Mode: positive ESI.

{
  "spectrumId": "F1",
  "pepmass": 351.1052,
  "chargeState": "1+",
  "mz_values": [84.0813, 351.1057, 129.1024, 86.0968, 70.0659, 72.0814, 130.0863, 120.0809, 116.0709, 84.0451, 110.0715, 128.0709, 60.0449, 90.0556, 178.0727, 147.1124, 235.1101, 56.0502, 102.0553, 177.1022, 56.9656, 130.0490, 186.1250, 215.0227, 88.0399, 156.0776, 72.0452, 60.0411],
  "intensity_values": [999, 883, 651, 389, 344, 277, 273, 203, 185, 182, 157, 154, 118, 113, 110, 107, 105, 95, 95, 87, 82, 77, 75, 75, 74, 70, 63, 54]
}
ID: Low-mass fragments fit 147.1124 C6H15N2O2+, 130.0863 C6H12NO2+, 129.1024 C6H13N2O+, 128.0709 C6H10NO2+, 120.0809 C8H10N+, 116.0709 C5H10NO2+, 110.0715 C5H8N3+, 102.0553 C4H8NO2+, 90.0556 C3H8NO2+, 88.0399 C3H6NO2+, 86.0968 C5H12N+, 84.0813 C5H10N+, 84.0451 C4H6NO+, 72.0814 C4H10N+, 70.0659 C4H8N+, 60.0449 C2H6NO+, 56.0502 C3H6N+. Eluted at 0.4 min.

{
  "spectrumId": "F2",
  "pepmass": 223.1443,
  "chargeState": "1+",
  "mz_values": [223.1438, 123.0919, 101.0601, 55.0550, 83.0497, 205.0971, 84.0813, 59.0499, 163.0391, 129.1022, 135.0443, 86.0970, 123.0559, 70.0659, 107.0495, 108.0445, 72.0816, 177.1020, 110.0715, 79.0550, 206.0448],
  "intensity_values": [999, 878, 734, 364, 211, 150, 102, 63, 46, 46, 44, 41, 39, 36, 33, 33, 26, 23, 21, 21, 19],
  "label": ["precursor", "C7H11N2+", "C5H9O2+", "C4H7+", "C5H7O+", "", "C5H10N+", "C3H7O+", "", "C6H13N2O+ (C6H6O lost)", "C8H7O2+ (C4H12N2 lost)", "C5H12N+", "C6H7N2O+", "C4H8N+", "", "", "", "", "", "", ""]
}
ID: Tentative composition C12H19N2O2+. Eluted at 0.4 min.

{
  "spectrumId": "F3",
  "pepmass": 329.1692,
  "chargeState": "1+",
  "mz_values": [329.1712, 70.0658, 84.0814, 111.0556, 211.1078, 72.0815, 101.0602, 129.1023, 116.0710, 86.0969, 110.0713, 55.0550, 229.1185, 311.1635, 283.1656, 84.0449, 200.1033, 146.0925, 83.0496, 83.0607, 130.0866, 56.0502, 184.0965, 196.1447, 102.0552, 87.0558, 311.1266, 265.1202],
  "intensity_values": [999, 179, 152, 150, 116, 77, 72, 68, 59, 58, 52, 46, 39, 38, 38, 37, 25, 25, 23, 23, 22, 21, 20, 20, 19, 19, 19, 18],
  "label": ["precursor", "C4H8N+", "C5H10N+", "C5H7N2O+", "C10H15N2O3+", "C4H10N+", "C5H9O2+", "C6H13N2O+", "C5H10NO2+", "C5H12N+", "", "C4H7+", "C10H17N2O4+", "", "C14H23N2O4+ (CH2O2 lost)", "C4H6NO+", "", "", "C5H7O+", "C4H7N2+", "C6H12NO2+", "C3H6N+", "C9H14NO3+", "", "C4H8NO2+", "C3H7N2O+", "", ""]
}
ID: Tentative composition C15H25N2O6+. Eluted at 0.5 min.

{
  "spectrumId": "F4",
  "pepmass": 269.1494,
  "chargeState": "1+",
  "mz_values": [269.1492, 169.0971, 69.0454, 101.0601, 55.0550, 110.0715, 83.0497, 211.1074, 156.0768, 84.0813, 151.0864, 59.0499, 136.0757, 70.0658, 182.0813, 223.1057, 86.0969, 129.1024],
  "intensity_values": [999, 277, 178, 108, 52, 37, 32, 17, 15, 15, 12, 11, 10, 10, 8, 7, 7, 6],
  "label": ["precursor", "C8H13N2O2+", "C3H5N2+", "C5H9O2+", "C4H7+", "", "C5H7O+", "C10H15N2O3+ (C3H6O lost)", "", "C5H10N+", "C8H11N2O+", "C3H7O+", "", "", "", "", "", ""]
}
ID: Tentative composition C13H21N2O4+. This scan alone may not settle the call. Eluted at 0.5 min.

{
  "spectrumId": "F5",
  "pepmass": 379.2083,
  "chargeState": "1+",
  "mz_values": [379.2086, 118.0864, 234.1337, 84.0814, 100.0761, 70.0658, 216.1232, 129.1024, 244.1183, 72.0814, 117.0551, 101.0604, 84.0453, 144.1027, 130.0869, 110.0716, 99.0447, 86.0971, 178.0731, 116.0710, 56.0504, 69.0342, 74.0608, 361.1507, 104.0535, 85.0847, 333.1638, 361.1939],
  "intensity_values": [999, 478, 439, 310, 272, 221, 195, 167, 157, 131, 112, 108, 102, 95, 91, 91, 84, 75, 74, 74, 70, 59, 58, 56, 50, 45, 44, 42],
  "label": ["precursor", "C5H12NO2+", "C10H20NO5+", "C5H10N+", "C5H10NO+", "C4H8N+", "C10H18NO4+", "C6H13N2O+", "C11H18NO5+", "C4H10N+", "C5H9O3+", "C5H9O2+", "C4H6NO+", "C7H14NO2+", "C6H12NO2+", "", "C5H7O2+", "C5H12N+", "C9H10N2O2+•", "C5H10NO2+", "C3H6N+", "C4H5O+", "C3H8NO+", "", "", "", "", ""]
}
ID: Tentative composition C16H31N2O8+. Eluted at 0.5 min.

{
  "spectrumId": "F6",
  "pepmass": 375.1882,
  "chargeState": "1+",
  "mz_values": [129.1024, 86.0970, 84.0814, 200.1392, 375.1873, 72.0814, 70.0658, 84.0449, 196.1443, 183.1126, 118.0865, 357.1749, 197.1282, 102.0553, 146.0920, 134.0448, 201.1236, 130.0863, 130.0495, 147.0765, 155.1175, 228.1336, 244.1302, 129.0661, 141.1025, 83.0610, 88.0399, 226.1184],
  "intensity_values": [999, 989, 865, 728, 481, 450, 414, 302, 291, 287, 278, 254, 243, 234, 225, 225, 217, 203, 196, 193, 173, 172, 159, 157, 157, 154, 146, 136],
  "label": ["C6H13N2O+", "C5H12N+", "C5H10N+", "C9H18N3O2+", "precursor", "C4H10N+", "C4H8N+", "C4H6NO+", "C10H18N3O+", "C9H15N2O2+", "C5H12NO2+", "", "C10H17N2O2+", "C4H8NO2+", "C5H12N3O2+", "C4H8NO4+", "C9H17N2O3+", "C6H12NO2+", "C5H8NO3+", "C5H11N2O3+", "C8H15N2O+", "C10H18N3O3+", "C10H18N3O4+", "C5H9N2O2+", "C7H13N2O+", "C4H7N2+", "C3H6NO2+", "C10H16N3O3+"]
}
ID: Tentatively Asp-Leu-Gln, CC(C)CC(NC(=O)C(N)CC(=O)O)C(=O)NC(CCC(N)=O)C(=O)O or a related isomer (C15H26N4O7, [M+H]+). Eluted at 0.5 min.

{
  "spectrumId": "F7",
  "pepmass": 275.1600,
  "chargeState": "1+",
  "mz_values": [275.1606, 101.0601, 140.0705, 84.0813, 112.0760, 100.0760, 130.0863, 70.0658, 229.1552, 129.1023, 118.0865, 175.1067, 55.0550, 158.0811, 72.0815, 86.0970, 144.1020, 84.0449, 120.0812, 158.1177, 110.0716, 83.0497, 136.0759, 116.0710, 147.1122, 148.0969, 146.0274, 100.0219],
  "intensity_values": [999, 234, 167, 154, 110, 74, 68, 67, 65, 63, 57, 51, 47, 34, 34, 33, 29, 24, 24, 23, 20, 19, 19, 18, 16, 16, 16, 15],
  "label": ["precursor", "C5H9O2+", "C7H10NO2+", "C5H10N+", "C6H10NO+", "C5H10NO+", "C6H12NO2+", "C4H8N+", "C11H21N2O3+ (CH2O2 lost)", "C6H13N2O+", "C5H12NO2+", "", "C4H7+", "C7H12NO3+", "C4H10N+", "C5H12N+", "C7H14NO2+", "C4H6NO+", "C8H10N+", "C8H16NO2+", "", "C5H7O+", "C8H10NO+", "C5H10NO2+", "C6H15N2O2+", "C6H14NO3+", "", ""]
}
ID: Likely formula C12H22N2O5 ([M+H]+, ion C12H23N2O5+). Likely class: Carboxylic acids and derivatives. Eluted at 0.5 min.
Structure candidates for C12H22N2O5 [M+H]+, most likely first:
CC(C)C(NCC(=O)NC(C(=O)O)C(C)C)C(=O)O 0.19
not listed 0.81

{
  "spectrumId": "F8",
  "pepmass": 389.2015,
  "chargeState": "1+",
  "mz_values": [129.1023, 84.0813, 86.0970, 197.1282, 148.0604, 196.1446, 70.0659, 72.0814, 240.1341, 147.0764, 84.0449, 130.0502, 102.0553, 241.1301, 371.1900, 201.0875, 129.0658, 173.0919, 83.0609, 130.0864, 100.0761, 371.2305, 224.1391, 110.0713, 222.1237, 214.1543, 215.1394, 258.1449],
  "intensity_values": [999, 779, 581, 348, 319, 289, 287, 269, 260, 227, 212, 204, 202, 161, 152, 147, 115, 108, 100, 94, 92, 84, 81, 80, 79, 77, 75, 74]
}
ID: Low-mass fragments fit 173.0919 C7H13N2O3+, 147.0764 C5H11N2O3+, 130.0864 C6H12NO2+, 130.0502 C5H8NO3+, 129.1023 C6H13N2O+, 129.0658 C5H9N2O2+, 110.0713 C5H8N3+, 102.0553 C4H8NO2+, 100.0761 C5H10NO+, 86.0970 C5H12N+, 84.0813 C5H10N+, 84.0449 C4H6NO+, 83.0609 C4H7N2+, 72.0814 C4H10N+, 70.0659 C4H8N+. Ranked ion formulas (unconfirmed): C16H29N4O7+ (score 0.16, explains 96%). Eluted at 0.5 min.

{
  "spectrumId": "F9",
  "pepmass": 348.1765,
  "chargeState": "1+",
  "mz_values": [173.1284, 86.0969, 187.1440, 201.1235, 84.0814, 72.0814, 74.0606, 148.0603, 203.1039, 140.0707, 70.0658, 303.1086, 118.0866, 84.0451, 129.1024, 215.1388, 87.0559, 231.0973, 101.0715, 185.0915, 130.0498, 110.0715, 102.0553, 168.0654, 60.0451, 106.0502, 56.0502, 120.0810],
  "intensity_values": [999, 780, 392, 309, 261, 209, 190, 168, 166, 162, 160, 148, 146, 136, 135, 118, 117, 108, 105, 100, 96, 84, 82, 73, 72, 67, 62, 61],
  "label": ["C8H17N2O2+", "C5H12N+", "C9H19N2O2+", "C9H17N2O3+", "C5H10N+", "C4H10N+", "C3H8NO+", "C5H10NO4+", "C8H15N2O4+", "C7H10NO2+", "C4H8N+", "", "C5H12NO2+", "C4H6NO+", "C6H13N2O+", "C10H19N2O3+", "C3H7N2O+", "C9H15N2O5+", "C4H9N2O+", "C8H13N2O3+", "C5H8NO3+", "C5H8N3+", "C4H8NO2+", "C8H10NO3+", "C2H6NO+", "C3H8NO3+", "C3H6N+", "C8H10N+"]
}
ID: Likely formula C14H25N3O7 ([M+H]+, ion C14H26N3O7+). Likely class: Polypeptides. Eluted at 0.5 min.
Structure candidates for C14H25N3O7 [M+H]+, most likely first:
Leu-Ser-Glu, CC(C)CC(N)C(=O)NC(CO)C(=O)NC(CCC(=O)O)C(=O)O 0.17
not listed 0.83

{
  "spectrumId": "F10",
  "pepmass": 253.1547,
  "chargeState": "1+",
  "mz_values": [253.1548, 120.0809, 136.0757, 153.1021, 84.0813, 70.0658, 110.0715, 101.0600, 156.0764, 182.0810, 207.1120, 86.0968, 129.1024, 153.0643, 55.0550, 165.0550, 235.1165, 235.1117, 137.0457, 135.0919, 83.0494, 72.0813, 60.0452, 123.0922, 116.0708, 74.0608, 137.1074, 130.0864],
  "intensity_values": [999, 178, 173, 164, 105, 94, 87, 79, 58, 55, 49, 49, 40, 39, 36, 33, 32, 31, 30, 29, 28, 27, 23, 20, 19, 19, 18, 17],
  "label": ["precursor", "C8H10N+", "C8H10NO+", "C8H13N2O+", "C5H10N+", "C4H8N+", "", "C5H9O2+", "", "C9H12NO3+ (C4H9N lost)", "", "C5H12N+", "C6H13N2O+", "", "C4H7+", "C9H9O3+ (C4H12N2 lost)", "", "", "", "C8H11N2+", "C5H7O+", "C4H10N+", "C2H6NO+", "C7H11N2+", "C5H10NO2+", "C3H8NO+", "C8H13N2+", "C6H12NO2+"]
}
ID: Tentative composition C13H21N2O3+. Eluted at 0.5 min.
Structure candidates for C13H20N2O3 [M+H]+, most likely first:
NCCCCNC(Cc1ccc(O)cc1)C(=O)O 0.12
not listed 0.88

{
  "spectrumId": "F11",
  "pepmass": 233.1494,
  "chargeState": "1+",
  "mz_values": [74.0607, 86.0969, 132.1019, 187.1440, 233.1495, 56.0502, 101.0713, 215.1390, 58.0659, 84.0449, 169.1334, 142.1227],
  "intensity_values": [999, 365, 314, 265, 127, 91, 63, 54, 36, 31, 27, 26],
  "label": ["C3H8NO+", "C5H12N+", "C6H14NO2+", "C9H19N2O2+ (CH2O2 lost)", "precursor", "C3H6N+", "C4H9N2O+", "C10H19N2O3+ (H2O lost)", "", "", "", ""]
}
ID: Likely formula C10H20N2O4 ([M+H]+, ion C10H21N2O4+). Eluted at 0.5 min.
Structure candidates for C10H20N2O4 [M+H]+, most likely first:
Threonylleucine, CC(C)CC(NC(=O)C(N)C(C)O)C(=O)O 0.30
Thr-Ile, CCC(C)C(NC(=O)C(N)C(C)O)C(=O)O 0.10
not listed 0.60

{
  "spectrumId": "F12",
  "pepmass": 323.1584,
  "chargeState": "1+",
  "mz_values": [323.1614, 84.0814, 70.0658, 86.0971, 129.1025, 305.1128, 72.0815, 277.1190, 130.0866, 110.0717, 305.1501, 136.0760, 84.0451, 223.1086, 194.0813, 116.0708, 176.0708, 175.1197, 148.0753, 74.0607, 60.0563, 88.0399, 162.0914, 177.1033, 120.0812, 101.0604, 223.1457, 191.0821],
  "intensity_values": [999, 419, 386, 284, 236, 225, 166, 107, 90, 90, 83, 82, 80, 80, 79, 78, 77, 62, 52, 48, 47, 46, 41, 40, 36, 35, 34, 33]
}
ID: Low-mass fragments fit 136.0760 C8H10NO+, 130.0866 C6H12NO2+, 129.1025 C6H13N2O+, 120.0812 C8H10N+, 116.0708 C5H10NO2+, 101.0604 C5H9O2+, 88.0399 C3H6NO2+, 86.0971 C5H12N+, 84.0814 C5H10N+, 84.0451 C4H6NO+, 74.0607 C3H8NO+, 72.0815 C4H10N+, 70.0658 C4H8N+. Ranked ion formulas (unconfirmed): C16H23N2O5+ (score 0.36, explains 82%). Eluted at 0.5 min.

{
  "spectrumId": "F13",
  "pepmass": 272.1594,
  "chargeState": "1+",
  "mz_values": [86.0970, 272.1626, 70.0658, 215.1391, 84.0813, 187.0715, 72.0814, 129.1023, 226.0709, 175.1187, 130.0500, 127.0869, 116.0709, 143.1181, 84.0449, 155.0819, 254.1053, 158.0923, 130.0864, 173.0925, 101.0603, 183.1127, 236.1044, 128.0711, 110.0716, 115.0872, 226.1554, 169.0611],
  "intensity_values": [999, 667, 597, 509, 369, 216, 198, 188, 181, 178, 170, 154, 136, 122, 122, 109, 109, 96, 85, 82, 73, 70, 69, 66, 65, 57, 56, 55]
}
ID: Losses from the precursor: C5H7NO3 to 143.1181. Ranked ion formulas (unconfirmed): C12H22N3O4+ (score 0.88, explains 87%). Top candidate: [M+H]+ of C12H21N3O4. If C12H22N3O4+: assigned ions: 226.1554 C11H20N3O2+, 215.1391 C10H19N2O3+, 187.0715 C7H11N2O4+, 183.1127 C9H15N2O2+, 173.0925 C7H13N2O3+, 169.0611 C7H9N2O3+, 158.0923 C6H12N3O2+, 155.0819 C7H11N2O2+, 143.1181 C7H15N2O+, 130.0864 C6H12NO2+, 130.0500 C5H8NO3+, 129.1023 C6H13N2O+, 128.0711 C6H10NO2+, 127.0869 C6H11N2O+, 116.0709 C5H10NO2+, 115.0872 C5H11N2O+, 110.0716 C5H8N3+, 101.0603 C5H9O2+, 86.0970 C5H12N+, 84.0813 C5H10N+, 84.0449 C4H6NO+, 72.0814 C4H10N+, 70.0658 C4H8N+. Eluted at 0.5 min.

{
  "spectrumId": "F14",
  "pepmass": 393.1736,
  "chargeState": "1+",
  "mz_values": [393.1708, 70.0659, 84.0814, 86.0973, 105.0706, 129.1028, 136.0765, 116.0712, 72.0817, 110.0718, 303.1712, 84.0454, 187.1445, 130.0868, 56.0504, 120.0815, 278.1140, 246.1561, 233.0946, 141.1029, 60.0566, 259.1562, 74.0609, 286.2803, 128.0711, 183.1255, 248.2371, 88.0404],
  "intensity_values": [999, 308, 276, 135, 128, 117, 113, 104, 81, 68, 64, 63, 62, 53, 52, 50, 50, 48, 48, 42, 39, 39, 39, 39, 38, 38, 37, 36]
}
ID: Low-mass fragments fit 141.1029 C7H13N2O+, 136.0765 C8H10NO+, 130.0868 C6H12NO2+, 129.1028 C6H13N2O+, 128.0711 C6H10NO2+, 120.0815 C8H10N+, 116.0712 C5H10NO2+, 105.0706 C8H9+, 84.0814 C5H10N+, 74.0609 C3H8NO+, 70.0659 C4H8N+. Eluted at 0.5 min.

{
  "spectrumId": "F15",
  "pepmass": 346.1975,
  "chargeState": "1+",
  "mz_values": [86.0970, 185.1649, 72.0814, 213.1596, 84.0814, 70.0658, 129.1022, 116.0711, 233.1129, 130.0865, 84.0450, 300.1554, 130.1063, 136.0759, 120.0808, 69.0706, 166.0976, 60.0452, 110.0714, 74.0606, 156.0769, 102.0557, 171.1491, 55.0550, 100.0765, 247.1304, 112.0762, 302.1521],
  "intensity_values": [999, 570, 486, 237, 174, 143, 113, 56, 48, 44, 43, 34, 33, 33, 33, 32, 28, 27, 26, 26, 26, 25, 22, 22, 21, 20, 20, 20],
  "label": ["C5H12N+", "C10H21N2O+", "C4H10N+", "C11H21N2O2+", "C5H10N+", "C4H8N+", "C6H13N2O+", "C5H10NO2+", "C9H17N2O5+", "C6H12NO2+", "C4H6NO+", "", "", "", "", "", "", "", "", "", "", "", "", "", "", "", "", ""]
}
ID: Likely formula C15H27N3O6 ([M+H]+, ion C15H28N3O6+). Likely class: Polypeptides. Eluted at 0.5 min.
Structure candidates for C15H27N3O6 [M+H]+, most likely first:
Val-Leu-Asp, CC(C)CC(NC(=O)C(N)C(C)C)C(=O)NC(CC(=O)O)C(=O)O 0.11
Val-Ile-Asp, CCC(C)C(NC(=O)C(N)C(C)C)C(=O)NC(CC(=O)O)C(=O)O 0.05
Leu-Val-Asp, CC(C)CC(N)C(=O)NC(C(=O)NC(CC(=O)O)C(=O)O)C(C)C 0.03
not listed 0.81

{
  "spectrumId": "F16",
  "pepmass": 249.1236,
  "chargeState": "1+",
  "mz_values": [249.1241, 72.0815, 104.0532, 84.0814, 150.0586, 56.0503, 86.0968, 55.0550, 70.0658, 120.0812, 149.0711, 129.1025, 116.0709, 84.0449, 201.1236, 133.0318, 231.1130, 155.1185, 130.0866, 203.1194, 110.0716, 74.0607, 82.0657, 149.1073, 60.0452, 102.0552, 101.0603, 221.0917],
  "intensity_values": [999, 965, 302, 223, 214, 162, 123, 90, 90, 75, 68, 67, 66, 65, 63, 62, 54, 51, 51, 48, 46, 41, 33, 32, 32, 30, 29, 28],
  "label": ["precursor", "C4H10N+", "", "C5H10N+", "", "C3H6N+", "C5H12N+", "C4H7+", "C4H8N+", "C8H10N+", "C8H9N2O+", "C6H13N2O+", "C5H10NO2+", "C4H6NO+", "", "", "C13H15N2O2+ (H2O lost)", "", "C6H12NO2+", "", "", "C3H8NO+", "", "", "", "", "", ""]
}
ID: Tentative composition C13H17N2O3+. This ion alone may not settle the call. Eluted at 0.5 min.

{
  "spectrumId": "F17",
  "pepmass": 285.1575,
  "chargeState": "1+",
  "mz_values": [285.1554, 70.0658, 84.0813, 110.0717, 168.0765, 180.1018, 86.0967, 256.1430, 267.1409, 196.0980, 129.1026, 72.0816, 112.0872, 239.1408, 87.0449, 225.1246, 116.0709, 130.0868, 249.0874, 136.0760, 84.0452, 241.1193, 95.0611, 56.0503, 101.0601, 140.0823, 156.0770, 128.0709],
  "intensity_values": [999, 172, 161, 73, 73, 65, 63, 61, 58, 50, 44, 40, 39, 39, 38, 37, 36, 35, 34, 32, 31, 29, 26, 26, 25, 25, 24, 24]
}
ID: Low-mass fragments fit 156.0770 C6H10N3O2+, 136.0760 C8H10NO+, 130.0868 C6H12NO2+, 129.1026 C6H13N2O+, 128.0709 C6H10NO2+, 116.0709 C5H10NO2+, 112.0872 C5H10N3+, 110.0717 C5H8N3+, 101.0601 C5H9O2+, 95.0611 C5H7N2+, 87.0449 C4H7O2+, 86.0967 C5H12N+, 84.0813 C5H10N+, 84.0452 C4H6NO+, 70.0658 C4H8N+. Eluted at 0.5 min.

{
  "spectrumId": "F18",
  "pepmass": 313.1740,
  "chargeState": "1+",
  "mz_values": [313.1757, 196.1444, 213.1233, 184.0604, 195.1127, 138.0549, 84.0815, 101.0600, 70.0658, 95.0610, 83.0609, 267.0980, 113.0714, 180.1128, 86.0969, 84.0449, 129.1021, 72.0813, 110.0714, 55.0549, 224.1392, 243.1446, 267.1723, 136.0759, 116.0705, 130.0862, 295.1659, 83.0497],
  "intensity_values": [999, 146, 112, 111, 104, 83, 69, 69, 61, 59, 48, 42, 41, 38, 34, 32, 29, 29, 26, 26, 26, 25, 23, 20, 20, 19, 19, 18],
  "label": ["precursor", "", "C10H17N2O3+", "C8H10NO4+", "C10H15N2O2+", "C7H8NO2+", "C5H10N+", "C5H9O2+", "C4H8N+", "C5H7N2+", "C4H7N2+", "", "C5H9N2O+", "", "C5H12N+", "C4H6NO+", "C6H13N2O+", "C4H10N+", "", "C4H7+", "", "", "", "C8H10NO+", "C5H10NO2+", "C6H12NO2+", "C15H23N2O4+ (H2O lost)", "C5H7O+"]
}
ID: Tentative composition C15H25N2O5+. This ion alone may not settle the call. Eluted at 0.6 min.

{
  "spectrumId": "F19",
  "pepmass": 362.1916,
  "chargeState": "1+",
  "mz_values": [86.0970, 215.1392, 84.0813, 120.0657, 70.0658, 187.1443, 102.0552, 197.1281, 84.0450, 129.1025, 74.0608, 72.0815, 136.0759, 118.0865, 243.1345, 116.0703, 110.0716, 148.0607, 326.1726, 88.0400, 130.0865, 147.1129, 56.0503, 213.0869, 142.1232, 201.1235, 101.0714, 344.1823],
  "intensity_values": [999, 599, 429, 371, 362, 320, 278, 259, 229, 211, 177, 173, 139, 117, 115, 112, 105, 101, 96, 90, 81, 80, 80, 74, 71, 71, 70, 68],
  "label": ["C5H12N+", "C10H19N2O3+", "C5H10N+", "C4H10NO3+", "C4H8N+", "C9H19N2O2+", "C4H8NO2+", "C10H17N2O2+", "C4H6NO+", "C6H13N2O+", "C3H8NO+", "C4H10N+", "C8H10NO+", "C5H12NO2+", "C11H19N2O4+", "C5H10NO2+", "C5H8N3+", "C5H10NO4+", "C15H24N3O5+ (2 H2O lost)", "C3H6NO2+", "C6H12NO2+", "C6H15N2O2+", "C3H6N+", "C9H13N2O4+", "C8H16NO+", "C9H17N2O3+", "C4H9N2O+", "C15H26N3O6+ (H2O lost)"]
}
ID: Tentatively Leu-Thr-Glu, CC(C)CC(N)C(=O)NC(C(=O)NC(CCC(=O)O)C(=O)O)C(C)O or a related isomer (C15H27N3O7, [M+H]+). Likely class: Polypeptides. Eluted at 0.6 min.
Structure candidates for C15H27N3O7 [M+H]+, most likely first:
Leu-Glu-Thr, CC(C)CC(N)C(=O)NC(CCC(=O)O)C(=O)NC(C(=O)O)C(C)O 0.09
Ile-Glu-Thr, CCC(C)C(N)C(=O)NC(CCC(=O)O)C(=O)NC(C(=O)O)C(C)O 0.05
Leu-Thr-Glu, CC(C)CC(N)C(=O)NC(C(=O)NC(CCC(=O)O)C(=O)O)C(C)O 0.04
not listed 0.82

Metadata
Sample origin: Homo sapiens
MS platform: Q Exactive
Material: feces
Method: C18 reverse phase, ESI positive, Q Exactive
Time: visit T1
Treatment: anti-inflammatory diet
Extract: methanol-water (1:1)
Clinical group: rheumatoid arthritis
Title: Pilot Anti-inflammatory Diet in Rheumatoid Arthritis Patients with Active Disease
